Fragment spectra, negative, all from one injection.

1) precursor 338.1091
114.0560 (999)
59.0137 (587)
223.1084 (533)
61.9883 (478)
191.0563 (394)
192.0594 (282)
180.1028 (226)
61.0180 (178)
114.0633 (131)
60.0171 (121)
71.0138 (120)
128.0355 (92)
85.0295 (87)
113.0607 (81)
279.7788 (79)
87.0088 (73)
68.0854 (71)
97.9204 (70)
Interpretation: Ion formula probably C12H20NO10-. Collision energy 27.5.
Annotated peaks: 59.0137 C2H3O2-; 71.0138 C3H3O2-; 85.0295 C4H5O2-; 87.0088 C3H3O3-; 113.0607 C6H9O2-; 114.0560 C5H8NO2-; 128.0355 C5H6NO3-; 180.1028 C10H14NO2-; 191.0563 C7H11O6-

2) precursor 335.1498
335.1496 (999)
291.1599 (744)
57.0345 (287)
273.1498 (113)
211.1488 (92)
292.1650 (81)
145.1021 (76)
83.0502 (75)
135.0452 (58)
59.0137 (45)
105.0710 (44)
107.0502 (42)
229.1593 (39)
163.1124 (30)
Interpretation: Likely formula C18H24O6 ([M-H]-, ion C18H23O6-). Collision energy 27.5.

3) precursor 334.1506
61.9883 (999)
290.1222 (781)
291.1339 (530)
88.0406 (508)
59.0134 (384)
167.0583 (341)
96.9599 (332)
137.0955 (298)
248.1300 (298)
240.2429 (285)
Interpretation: Ion formula probably C14H24NO8-. Collision energy 27.5.
Annotated peaks: 59.0134 C2H3O2-; 88.0406 C3H6NO2-; 167.0583 C8H9NO3-•

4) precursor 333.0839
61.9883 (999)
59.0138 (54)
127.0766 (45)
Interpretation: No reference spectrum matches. Ranked ion formulas (unconfirmed): C14H13N4O6-, score 0.66. By mass alone: 59.0138 C2H3O2-. Collision energy 27.5.

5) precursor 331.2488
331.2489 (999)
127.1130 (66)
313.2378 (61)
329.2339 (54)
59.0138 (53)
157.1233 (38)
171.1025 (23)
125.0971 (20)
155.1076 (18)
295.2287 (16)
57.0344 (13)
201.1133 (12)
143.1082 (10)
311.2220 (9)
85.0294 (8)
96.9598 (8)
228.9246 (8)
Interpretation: Likely formula C18H36O5 ([M-H]-, ion C18H35O5-). Collision energy 27.5.
Annotated peaks: 57.0344 C3H5O-; 59.0138 C2H3O2-; 85.0294 C4H5O2-; 125.0971 C8H13O-; 127.1130 C8H15O-; 143.1082 C8H15O2-; 155.1076 C9H15O2-; 157.1233 C9H17O2-; 171.1025 C9H15O3-; 201.1133 C10H17O4-; 295.2287 C18H31O3- (loss of 2 H2O); 331.2489 precursor
Candidates for C18H36O5 [M-H]-, with the chance of each: Isophloionolic acid, O=C(O)CCCCCCCC(O)C(O)CCCCCCCCO (0.30); 9,10,11-trihydroxyoctadecanoic acid, CCCCCCCC(O)C(O)C(O)CCCCCCCC(=O)O (0.19); 9,10,13-trihydroxystearic acid, CCCCCC(O)CCC(O)C(O)CCCCCCCC(=O)O (0.03); other (0.48)

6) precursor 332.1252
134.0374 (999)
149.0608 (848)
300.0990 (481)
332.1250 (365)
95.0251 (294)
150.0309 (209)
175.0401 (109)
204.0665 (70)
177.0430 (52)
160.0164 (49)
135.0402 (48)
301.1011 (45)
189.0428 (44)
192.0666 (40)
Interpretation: Ion formula probably C16H18N3O5-. Collision energy 27.5.
Annotated peaks: 95.0251 C4H3N2O-; 134.0374 C8H6O2-•; 149.0608 C9H9O2-; 150.0309 C6H4N3O2-; 175.0401 C10H7O3-; 192.0666 C10H10NO3-; 204.0665 C11H10NO3-; 300.0990 C15H14N3O4- (loss of CH4O); 332.1250 precursor

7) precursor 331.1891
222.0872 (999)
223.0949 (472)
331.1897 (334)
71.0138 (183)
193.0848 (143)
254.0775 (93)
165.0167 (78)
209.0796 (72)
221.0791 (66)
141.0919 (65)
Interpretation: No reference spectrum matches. Formula: undetermined. By mass alone: 71.0138 C3H3O2-. Collision energy 27.5.

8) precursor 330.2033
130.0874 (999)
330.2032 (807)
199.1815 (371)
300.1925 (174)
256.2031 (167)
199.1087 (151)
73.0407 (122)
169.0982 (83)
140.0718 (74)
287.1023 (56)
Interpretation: Tentatively Ser-Leu-Ile, CCC(C)C(NC(=O)C(CC(C)C)NC(=O)C(N)CO)C(=O)O or a related isomer (C15H29N3O5, [M-H]-). Collision energy 27.5.
Annotated peaks: 73.0407 C2H5N2O-; 130.0874 C6H12NO2-; 140.0718 C7H10NO2-; 169.0982 C8H13N2O2-; 199.1087 C9H15N2O3-; 199.1815 C11H23N2O-; 256.2031 C13H26N3O2- (loss of C2H2O3); 330.2032 precursor
Candidates for C15H29N3O5 [M-H]-, with the chance of each: Ser-Leu-Leu, CC(C)CC(NC(=O)C(CC(C)C)NC(=O)C(N)CO)C(=O)O (0.06); Ser-Ile-Leu, CCC(C)C(NC(=O)C(N)CO)C(=O)NC(CC(C)C)C(=O)O (0.05); Ser-Ile-Ile, CCC(C)C(NC(=O)C(NC(=O)C(N)CO)C(C)CC)C(=O)O (0.04); Ser-Leu-Ile, CCC(C)C(NC(=O)C(CC(C)C)NC(=O)C(N)CO)C(=O)O (0.04); other (0.81)

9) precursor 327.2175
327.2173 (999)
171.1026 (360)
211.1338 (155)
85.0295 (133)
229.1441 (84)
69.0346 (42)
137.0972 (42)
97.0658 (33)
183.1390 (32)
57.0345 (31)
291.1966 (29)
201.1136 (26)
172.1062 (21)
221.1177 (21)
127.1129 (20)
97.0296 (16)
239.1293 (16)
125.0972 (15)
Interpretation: Likely the lipid FA 18:2;O3 (C18H32O5, [M-H]-). Collision energy 27.5.
Annotated peaks: 57.0345 C3H5O-; 69.0346 C4H5O-; 85.0295 C4H5O2-; 97.0296 C5H5O2-; 97.0658 C6H9O-; 125.0972 C8H13O-; 127.1129 C8H15O-; 137.0972 C9H13O-; 171.1026 C9H15O3-; 183.1390 C11H19O2-; 201.1136 C10H17O4-; 211.1338 C12H19O3-; 239.1293 C13H19O4- (loss of C5H12O); 291.1966 C18H27O3- (loss of 2 H2O); 327.2173 precursor

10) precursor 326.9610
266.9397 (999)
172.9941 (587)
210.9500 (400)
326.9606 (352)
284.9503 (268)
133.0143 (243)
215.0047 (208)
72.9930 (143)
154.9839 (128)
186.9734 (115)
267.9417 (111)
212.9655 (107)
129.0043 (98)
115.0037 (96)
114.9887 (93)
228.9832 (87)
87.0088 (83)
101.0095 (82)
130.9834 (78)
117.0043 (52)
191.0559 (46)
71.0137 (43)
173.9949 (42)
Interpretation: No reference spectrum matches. Formula: undetermined. Neutral losses: C2H2O to 284.9503, C2H4O2 to 266.9397. By mass alone: 115.0037 C4H3O4-, 87.0088 C3H3O3-, 72.9930 C2HO3-. Collision energy 27.5.

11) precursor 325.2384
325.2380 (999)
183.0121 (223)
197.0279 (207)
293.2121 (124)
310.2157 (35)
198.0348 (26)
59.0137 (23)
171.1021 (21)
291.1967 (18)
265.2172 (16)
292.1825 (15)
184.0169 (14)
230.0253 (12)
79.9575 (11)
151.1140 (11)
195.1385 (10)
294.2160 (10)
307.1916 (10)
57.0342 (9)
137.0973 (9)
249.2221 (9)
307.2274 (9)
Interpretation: Likely formula C19H34O4 ([M-H]-, ion C19H33O4-). Collision energy 27.5.

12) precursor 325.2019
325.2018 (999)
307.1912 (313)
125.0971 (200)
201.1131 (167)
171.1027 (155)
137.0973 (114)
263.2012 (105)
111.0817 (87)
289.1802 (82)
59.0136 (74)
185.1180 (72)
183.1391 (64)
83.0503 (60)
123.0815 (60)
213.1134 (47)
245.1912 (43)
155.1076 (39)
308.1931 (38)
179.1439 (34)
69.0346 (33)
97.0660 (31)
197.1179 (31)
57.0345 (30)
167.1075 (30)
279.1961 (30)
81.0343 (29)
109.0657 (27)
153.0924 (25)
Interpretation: Ion formula C18H29O5-; adduct and structure open. Collision energy 27.5.
Annotated peaks: 57.0345 C3H5O-; 59.0136 C2H3O2-; 69.0346 C4H5O-; 81.0343 C5H5O-; 83.0503 C5H7O-; 97.0660 C6H9O-; 109.0657 C7H9O-; 111.0817 C7H11O-; 123.0815 C8H11O-; 125.0971 C8H13O-; 137.0973 C9H13O-; 153.0924 C9H13O2-; 155.1076 C9H15O2-; 167.1075 C10H15O2-; 171.1027 C9H15O3-; 179.1439 C12H19O-; 183.1391 C11H19O2-; 185.1180 C10H17O3-; 201.1131 C10H17O4-; 213.1134 C11H17O4-; 245.1912 C17H25O- (loss of CH4O4); 325.2018 precursor

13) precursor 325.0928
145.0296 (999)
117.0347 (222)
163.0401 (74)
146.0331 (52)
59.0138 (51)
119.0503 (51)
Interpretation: Tentatively O=C(C=Cc1ccc(O)cc1)OC1C(O)OC(CO)C(O)C1O or a related isomer (C15H18O8, [M-H]-). Class: Cinnamic acids and derivatives. Collision energy 27.5.
Annotated peaks: 59.0138 C2H3O2-; 117.0347 C8H5O-; 119.0503 C8H7O-; 145.0296 C9H5O2-; 163.0401 C9H7O3-
Candidates for C15H18O8 [M-H]-, with the chance of each: O=C(C=Cc1ccc(O)cc1)OC1C(O)OC(CO)C(O)C1O (0.22); O=C(C=Cc1ccc(O)cc1)OC1C(CO)OC(O)C(O)C1O (0.03); other (0.75)

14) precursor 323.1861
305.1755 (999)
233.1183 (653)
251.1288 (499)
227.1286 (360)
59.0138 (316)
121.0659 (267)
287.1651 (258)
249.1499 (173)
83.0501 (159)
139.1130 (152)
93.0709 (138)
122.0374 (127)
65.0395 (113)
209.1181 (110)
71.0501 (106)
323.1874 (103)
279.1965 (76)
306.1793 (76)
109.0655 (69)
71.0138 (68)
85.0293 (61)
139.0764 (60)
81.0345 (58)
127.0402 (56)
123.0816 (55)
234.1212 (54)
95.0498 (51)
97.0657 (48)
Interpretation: Ion formula C18H27O5-; adduct and structure open. Collision energy 27.5.
Annotated peaks: 59.0138 C2H3O2-; 65.0395 C5H5-; 71.0138 C3H3O2-; 71.0501 C4H7O-; 81.0345 C5H5O-; 83.0501 C5H7O-; 85.0293 C4H5O2-; 93.0709 C7H9-; 95.0498 C6H7O-; 97.0657 C6H9O-; 109.0655 C7H9O-; 121.0659 C8H9O-; 122.0374 C7H6O2-•; 123.0816 C8H11O-; 127.0402 C6H7O3-; 139.0764 C8H11O2-; 139.1130 C9H15O-; 209.1181 C12H17O3-; 227.1286 C12H19O4- (loss of C6H8O); 233.1183 C14H17O3- (loss of C4H10O2); 249.1499 C15H21O3- (loss of C3H6O2); 251.1288 C14H19O4- (loss of C4H8O); 279.1965 C17H27O3- (loss of CO2); 287.1651 C18H23O3- (loss of 2 H2O); 323.1874 precursor

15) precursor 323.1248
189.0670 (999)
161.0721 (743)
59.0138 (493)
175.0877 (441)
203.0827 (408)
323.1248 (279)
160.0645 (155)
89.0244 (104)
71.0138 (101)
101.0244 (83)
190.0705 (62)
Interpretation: [M-H]- of C15H20N2O6, probably Quinoxalinedione + 2Methyl +, Cc1cc2[nH]c(=O)c(=O)n(CC(O)C(O)C(O)CO)c2cc1C. Collision energy 27.5.
Annotated peaks: 59.0138 C2H3O2-; 71.0138 C3H3O2-; 89.0244 C3H5O3-; 101.0244 C4H5O3-; 160.0645 C9H8N2O-•; 161.0721 C9H9N2O-; 175.0877 C10H11N2O-; 189.0670 C10H9N2O2- (*n1c(=O)c(=O)[nH]c2cc(C)c(C)cc21); 203.0827 C11H11N2O2- (*Cn1c(=O)c(=O)[nH]c2cc(C)c(C)cc21); 323.1248 precursor
Candidates for C15H20N2O6 [M-H]-, with the chance of each: Quinoxalinedione + 2Methyl +, Cc1cc2[nH]c(=O)c(=O)n(CC(O)C(O)C(O)CO)c2cc1C (0.83); other (0.17)

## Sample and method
Source given for the study: Lycium chinense
Instrument: Q Exactive
Data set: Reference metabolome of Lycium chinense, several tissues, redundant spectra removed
